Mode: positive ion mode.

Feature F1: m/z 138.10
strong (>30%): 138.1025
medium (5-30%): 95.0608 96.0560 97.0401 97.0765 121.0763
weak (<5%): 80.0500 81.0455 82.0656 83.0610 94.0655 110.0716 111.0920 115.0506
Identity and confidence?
Not annotated. Retention 558 s.

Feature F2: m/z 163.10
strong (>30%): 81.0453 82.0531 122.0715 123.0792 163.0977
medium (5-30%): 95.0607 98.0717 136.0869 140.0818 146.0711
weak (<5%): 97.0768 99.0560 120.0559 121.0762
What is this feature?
Possibly a dimer of the ion at 82.0531. Low-mass fragments fit 95.0607 C5H7N2+, 81.0453 C4H5N2+. Retention 557 s.

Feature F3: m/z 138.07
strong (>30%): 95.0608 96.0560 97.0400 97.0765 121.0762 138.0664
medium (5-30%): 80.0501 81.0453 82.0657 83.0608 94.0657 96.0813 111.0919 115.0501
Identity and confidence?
Unknown. Retention 557 s.

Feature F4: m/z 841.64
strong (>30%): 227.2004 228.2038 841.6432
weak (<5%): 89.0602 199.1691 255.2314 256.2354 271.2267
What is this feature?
Tentative composition C44H90NO13+. What was isolated is the M+1 isotope of that ion. (p = 0.70). Retention 556 s.

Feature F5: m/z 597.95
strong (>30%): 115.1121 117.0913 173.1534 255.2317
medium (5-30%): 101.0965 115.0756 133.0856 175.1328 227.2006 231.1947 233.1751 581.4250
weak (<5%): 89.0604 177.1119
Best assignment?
Low-mass fragments fit 117.0913 C6H13O2+, 115.1121 C7H15O+, 115.0756 C6H11O2+, 101.0965 C6H13O+. Retention 560 s.

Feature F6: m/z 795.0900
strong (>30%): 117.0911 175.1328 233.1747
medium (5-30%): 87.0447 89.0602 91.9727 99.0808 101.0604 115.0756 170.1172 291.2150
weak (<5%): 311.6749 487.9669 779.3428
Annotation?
Low-mass fragments fit 115.0756 C6H11O2+, 101.0604 C5H9O2+, 99.0808 C6H11O+, 89.0602 C4H9O2+, 87.0447 C4H7O2+. Retention 559 s.

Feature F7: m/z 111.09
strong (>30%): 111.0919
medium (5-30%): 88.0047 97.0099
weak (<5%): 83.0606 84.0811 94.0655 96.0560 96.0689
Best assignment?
Low-mass fragments fit 83.0606 C4H7N2+. Retention 556 s.

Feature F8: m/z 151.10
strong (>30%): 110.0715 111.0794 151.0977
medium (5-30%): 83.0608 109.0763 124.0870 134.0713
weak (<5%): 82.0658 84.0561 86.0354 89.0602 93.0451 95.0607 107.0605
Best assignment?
Low-mass fragments fit 109.0763 C6H9N2+, 83.0608 C4H7N2+. Retention 557 s.

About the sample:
Source: Homo sapiens
Acquired on: Q Exactive
Material: feces
Method: Q Exactive
Study: AMG SeedGrant
Repository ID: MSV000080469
